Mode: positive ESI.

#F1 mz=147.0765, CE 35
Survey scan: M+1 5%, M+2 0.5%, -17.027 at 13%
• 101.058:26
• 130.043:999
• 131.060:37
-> Best ion formula, uncertain: C5H11N2O3+. Some main peaks are unassigned, so the spectrum may be mixed. Elutes at 5.8 min.

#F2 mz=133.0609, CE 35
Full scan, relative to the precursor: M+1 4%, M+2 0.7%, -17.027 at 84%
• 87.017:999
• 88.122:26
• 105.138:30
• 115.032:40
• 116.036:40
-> Best ion formula, uncertain: C4H9N2O3+. Some main peaks are unassigned, so the spectrum may be mixed. Elutes at 5.8 min.

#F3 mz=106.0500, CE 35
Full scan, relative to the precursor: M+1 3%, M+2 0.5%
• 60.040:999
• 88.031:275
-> Best ion formula, uncertain: C3H8NO3+. Some main peaks are unassigned, so the spectrum may be mixed. Elutes at 5.8 min.

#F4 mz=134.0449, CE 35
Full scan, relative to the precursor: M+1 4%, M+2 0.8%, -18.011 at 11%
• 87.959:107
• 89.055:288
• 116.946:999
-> Best ion formula, uncertain: C4H8NO4+. This scan alone may not settle the call. Some main peaks are unassigned, so the spectrum may be mixed. Elutes at 5.8 min.

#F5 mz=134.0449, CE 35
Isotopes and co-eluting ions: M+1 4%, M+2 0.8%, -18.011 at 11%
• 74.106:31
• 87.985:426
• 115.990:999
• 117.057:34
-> Best ion formula, uncertain: C4H8NO4+. This scan alone may not settle the call. Some main peaks are unassigned, so the spectrum may be mixed. Elutes at 5.8 min.

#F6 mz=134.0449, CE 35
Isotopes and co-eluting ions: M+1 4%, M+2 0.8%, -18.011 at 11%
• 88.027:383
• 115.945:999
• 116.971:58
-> Best ion formula, uncertain: C4H8NO4+. This scan alone may not settle the call. Some main peaks are unassigned, so the spectrum may be mixed. Elutes at 5.8 min.

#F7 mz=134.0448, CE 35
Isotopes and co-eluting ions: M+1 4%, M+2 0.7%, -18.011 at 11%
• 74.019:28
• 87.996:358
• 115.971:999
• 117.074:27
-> Best ion formula, uncertain: C4H8NO4+. This scan alone may not settle the call. Some main peaks are unassigned, so the spectrum may be mixed. Elutes at 5.9 min.

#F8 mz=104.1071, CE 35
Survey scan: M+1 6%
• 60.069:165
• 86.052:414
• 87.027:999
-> Best ion formula, uncertain: C5H14NO+. This scan alone may not settle the call. Some main peaks are unassigned, so the spectrum may be mixed. Elutes at 5.9 min.

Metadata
Listed for the study as a whole: Jatropha curcas, blank sample
Acquired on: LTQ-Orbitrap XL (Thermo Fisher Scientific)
Sample: tissue: fruit; dev stage: stage 2; organism: Jatropha curcas; isolate: KDRI2022_SE15_JC0002
Project: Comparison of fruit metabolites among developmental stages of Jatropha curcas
